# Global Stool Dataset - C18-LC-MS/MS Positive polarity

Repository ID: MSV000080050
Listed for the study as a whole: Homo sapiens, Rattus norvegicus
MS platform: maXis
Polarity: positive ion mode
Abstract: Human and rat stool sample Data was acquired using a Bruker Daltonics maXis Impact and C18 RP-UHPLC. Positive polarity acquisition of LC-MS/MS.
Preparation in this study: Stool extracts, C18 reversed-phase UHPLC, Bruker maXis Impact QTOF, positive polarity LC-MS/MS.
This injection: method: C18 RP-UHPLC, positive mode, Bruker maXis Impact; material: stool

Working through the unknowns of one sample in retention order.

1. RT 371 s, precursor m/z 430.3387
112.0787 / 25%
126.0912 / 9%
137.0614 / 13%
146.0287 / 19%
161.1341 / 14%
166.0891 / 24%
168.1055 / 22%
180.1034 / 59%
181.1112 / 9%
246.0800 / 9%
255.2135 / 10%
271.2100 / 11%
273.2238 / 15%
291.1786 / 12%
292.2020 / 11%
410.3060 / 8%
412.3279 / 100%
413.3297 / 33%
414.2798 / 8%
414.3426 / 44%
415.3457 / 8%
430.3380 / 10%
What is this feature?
Neutral losses: H2O to 412.3279.

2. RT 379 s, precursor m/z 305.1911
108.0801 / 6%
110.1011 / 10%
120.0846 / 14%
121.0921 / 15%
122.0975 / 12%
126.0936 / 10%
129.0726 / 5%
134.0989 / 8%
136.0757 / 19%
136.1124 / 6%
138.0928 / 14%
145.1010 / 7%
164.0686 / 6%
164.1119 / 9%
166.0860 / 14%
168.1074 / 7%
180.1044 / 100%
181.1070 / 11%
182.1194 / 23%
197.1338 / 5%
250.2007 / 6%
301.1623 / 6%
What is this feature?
Small ions: 145.1010 C11H13+.

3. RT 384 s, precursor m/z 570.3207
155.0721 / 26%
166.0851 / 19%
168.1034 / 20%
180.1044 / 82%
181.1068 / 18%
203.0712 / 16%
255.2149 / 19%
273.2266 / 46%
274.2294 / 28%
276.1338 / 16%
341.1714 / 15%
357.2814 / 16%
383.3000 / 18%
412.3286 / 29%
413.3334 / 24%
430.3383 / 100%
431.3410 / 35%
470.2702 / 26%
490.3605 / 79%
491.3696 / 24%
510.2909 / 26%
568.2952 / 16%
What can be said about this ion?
No annotation.

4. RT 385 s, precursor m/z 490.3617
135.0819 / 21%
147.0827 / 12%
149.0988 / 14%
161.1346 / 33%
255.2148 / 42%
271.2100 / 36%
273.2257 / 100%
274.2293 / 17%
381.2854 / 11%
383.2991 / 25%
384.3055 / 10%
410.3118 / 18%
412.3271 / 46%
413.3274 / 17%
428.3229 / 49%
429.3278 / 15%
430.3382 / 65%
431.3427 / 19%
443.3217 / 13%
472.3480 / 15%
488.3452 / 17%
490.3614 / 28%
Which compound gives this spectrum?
Neutral losses: H2O to 472.3480, C2H4O2 to 430.3382.

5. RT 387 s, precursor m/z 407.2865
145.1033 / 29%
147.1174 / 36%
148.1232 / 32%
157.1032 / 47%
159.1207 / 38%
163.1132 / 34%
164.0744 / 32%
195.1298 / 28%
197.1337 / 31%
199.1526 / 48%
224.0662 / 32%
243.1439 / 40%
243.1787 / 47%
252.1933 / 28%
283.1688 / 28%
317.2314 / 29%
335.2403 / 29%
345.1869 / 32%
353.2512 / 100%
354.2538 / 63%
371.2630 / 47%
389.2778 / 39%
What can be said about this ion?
Tentative composition C23H39N2O4+. A better scan would help confirm this.

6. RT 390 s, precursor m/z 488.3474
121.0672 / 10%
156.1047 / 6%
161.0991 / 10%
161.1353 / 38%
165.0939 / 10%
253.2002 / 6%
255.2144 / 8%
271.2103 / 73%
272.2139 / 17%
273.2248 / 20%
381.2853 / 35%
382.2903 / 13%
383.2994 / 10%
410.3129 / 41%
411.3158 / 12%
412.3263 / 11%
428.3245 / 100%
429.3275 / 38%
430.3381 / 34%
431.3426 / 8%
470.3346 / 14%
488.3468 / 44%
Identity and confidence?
Neutral losses: H2O to 470.3346, C2H4O2 to 428.3245.

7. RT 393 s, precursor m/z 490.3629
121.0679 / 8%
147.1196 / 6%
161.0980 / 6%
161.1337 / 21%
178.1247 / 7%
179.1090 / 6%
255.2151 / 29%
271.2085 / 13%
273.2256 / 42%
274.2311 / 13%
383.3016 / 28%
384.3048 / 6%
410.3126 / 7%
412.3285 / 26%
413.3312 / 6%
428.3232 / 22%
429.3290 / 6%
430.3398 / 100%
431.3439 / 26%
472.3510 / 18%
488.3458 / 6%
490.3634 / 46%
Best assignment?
Neutral losses: H2O to 472.3510, C2H4O2 to 430.3398.

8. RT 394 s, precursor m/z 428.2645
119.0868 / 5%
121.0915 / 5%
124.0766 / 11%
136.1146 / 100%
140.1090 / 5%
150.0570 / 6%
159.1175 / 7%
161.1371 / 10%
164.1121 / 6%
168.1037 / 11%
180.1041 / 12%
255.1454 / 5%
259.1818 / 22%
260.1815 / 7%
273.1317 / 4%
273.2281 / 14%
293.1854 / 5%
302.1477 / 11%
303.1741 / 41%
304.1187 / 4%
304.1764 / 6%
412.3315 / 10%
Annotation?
Small ions: 159.1175 C12H15+, 124.0766 C7H10NO+.

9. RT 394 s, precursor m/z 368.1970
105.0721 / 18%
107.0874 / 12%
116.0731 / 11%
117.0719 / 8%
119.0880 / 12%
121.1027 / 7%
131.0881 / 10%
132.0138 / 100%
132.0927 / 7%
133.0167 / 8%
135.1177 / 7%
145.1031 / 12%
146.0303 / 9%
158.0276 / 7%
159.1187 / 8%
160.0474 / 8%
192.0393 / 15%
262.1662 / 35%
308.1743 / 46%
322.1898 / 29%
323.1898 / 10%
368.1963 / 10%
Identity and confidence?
Neutral losses: CH2O2 to 322.1898, C2H4O2 to 308.1743. Small ions: 135.1177 C10H15+.

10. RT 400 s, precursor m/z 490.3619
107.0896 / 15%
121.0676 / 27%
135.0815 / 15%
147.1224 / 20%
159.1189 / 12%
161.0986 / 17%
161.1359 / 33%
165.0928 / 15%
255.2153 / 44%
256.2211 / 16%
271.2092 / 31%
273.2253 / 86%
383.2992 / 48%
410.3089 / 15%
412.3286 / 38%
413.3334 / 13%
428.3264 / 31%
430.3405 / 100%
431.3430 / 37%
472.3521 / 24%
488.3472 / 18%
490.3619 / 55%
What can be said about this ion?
Neutral losses: H2O to 472.3521, C2H4O2 to 430.3405. Small ions: 147.1224 C5H15N4O+.

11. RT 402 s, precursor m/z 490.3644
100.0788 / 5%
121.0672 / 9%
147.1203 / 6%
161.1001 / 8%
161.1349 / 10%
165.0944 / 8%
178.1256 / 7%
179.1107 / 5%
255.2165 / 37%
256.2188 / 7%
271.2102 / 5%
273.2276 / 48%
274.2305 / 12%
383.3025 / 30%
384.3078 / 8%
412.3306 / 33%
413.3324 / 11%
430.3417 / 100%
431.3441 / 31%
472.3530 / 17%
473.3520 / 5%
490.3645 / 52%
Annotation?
Neutral losses: H2O to 472.3530, C2H4O2 to 430.3417.

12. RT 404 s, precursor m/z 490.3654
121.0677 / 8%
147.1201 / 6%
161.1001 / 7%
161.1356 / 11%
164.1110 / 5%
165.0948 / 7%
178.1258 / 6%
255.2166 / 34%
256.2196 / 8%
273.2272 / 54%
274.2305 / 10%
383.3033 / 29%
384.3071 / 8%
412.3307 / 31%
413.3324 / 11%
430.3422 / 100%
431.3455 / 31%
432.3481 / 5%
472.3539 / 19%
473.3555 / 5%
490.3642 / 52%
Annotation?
Neutral losses: H2O to 472.3539, C2H4O2 to 430.3422.

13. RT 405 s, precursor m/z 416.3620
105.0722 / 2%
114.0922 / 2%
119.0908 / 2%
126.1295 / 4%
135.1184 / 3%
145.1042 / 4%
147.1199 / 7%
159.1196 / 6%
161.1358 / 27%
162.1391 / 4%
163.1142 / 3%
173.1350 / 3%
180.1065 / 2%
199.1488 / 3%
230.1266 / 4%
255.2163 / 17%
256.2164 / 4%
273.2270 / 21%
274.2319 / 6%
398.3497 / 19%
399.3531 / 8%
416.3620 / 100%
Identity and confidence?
Neutral losses: H2O to 398.3497. Small ions: 114.0922 C6H12NO+.

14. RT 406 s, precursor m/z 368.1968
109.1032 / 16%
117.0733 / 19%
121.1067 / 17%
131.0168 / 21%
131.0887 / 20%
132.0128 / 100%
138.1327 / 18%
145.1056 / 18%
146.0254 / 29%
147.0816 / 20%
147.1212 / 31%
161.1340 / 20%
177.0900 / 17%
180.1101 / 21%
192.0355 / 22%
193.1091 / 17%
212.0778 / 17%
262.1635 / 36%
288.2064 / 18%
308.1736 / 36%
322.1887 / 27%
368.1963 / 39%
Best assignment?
Neutral losses: C2H4O2 to 308.1736.

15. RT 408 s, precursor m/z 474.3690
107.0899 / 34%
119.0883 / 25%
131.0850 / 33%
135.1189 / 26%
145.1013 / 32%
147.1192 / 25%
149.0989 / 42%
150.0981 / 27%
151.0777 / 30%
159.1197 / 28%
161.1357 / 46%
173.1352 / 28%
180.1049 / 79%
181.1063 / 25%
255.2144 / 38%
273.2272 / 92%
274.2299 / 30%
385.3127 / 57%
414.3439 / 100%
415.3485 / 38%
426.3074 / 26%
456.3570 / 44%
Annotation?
Tentative composition C28H48N3O3+.

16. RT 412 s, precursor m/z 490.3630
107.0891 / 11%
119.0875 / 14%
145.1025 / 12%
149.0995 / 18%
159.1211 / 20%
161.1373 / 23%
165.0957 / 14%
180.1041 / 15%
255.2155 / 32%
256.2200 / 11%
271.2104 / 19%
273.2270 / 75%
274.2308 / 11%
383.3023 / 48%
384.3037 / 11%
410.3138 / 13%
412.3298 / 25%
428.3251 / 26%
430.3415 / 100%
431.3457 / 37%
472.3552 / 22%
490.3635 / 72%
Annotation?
Neutral losses: C2H4O2 to 430.3415.

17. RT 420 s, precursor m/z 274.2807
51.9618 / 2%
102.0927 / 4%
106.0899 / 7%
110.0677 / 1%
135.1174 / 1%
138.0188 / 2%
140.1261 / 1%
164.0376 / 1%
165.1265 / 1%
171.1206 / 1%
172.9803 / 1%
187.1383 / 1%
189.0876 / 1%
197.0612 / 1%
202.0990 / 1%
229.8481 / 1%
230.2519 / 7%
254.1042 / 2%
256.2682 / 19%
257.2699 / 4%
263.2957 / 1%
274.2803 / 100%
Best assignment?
Neutral losses: H2O to 256.2682.

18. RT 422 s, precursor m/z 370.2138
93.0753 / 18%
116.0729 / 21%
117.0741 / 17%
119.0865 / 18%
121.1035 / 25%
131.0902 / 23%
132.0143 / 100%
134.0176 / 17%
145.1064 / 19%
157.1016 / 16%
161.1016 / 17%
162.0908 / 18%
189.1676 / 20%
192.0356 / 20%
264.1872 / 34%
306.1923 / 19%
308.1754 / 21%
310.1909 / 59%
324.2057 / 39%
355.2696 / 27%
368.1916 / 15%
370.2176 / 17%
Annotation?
Neutral losses: CH2O2 to 324.2057, C2H4O2 to 310.1909. Small ions: 157.1016 C12H13+, 119.0865 C9H11+.

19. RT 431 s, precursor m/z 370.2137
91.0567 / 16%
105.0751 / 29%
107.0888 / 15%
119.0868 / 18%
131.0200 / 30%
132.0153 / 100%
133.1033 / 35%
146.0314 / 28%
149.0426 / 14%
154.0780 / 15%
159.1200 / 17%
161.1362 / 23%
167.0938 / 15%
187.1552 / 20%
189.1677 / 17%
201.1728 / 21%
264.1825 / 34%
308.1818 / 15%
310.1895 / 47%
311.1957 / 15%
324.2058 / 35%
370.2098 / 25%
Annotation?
Neutral losses: CH2O2 to 324.2058.

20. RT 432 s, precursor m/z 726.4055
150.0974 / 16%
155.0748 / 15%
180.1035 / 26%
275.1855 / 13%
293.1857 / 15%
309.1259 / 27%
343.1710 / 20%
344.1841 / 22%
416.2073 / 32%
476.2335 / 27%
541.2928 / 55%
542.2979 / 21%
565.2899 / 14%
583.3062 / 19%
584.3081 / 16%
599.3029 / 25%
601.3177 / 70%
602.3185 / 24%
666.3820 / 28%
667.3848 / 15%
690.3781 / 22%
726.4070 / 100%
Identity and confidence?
Neutral losses: C2H4O2 to 666.3820.

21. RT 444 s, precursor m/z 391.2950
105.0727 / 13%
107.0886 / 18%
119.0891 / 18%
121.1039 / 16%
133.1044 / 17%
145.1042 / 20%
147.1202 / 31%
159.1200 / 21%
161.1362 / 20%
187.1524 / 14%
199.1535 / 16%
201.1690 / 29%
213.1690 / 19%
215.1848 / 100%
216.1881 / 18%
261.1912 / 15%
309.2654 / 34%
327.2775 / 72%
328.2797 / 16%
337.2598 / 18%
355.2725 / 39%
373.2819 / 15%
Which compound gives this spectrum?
Tentative composition C23H39N2O3+. This ion alone may not settle the call. Some main peaks are unassigned, so the spectrum may be mixed.

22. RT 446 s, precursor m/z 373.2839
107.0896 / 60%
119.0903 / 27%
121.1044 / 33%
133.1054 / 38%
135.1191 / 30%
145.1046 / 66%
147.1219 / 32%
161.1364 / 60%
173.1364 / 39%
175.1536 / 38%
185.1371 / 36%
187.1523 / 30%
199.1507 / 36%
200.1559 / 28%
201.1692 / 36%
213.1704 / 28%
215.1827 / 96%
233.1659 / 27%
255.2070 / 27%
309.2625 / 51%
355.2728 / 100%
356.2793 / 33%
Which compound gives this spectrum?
Tentative composition C23H37N2O2+. Some main peaks are unassigned, so the spectrum may be mixed.
